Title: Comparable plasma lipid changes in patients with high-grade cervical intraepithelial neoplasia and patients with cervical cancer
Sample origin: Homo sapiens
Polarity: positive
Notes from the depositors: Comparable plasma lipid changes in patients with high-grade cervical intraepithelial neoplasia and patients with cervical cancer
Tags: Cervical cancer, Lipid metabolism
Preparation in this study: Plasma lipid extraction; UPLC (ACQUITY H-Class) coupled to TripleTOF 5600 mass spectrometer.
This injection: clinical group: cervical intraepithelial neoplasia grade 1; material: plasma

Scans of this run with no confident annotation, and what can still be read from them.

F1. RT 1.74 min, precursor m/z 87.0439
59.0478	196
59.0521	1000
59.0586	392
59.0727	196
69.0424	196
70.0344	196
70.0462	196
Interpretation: Ion formula probably C4H7O2+. This spectrum alone may not be enough to confirm it.

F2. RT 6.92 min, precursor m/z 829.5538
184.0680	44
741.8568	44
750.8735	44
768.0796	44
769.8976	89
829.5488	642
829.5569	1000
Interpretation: Ion formula probably C48H79NO8P+. The selected precursor is its M+1 isotope peak.

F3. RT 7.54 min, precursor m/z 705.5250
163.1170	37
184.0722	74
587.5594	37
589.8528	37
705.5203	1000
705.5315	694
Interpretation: Likely the lipid PC 30:1 (C38H74NO8P, [M+H]+). The selected precursor is its M+1 isotope peak. Confidence 0.71.

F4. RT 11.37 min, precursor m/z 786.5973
184.0725	85 = C5H15NO4P+
784.1482	26
786.5952	1000 = precursor
Interpretation: Ion formula probably C44H85NO8P+. Confidence 0.66.

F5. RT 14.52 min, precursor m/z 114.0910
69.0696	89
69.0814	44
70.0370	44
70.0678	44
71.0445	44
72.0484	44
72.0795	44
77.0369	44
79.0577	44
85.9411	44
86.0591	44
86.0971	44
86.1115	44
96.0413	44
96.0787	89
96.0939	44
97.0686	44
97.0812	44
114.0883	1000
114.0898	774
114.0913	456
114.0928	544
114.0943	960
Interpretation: C6H12NO+; most likely C6H11NO as [M+H]+. No structure assigned.
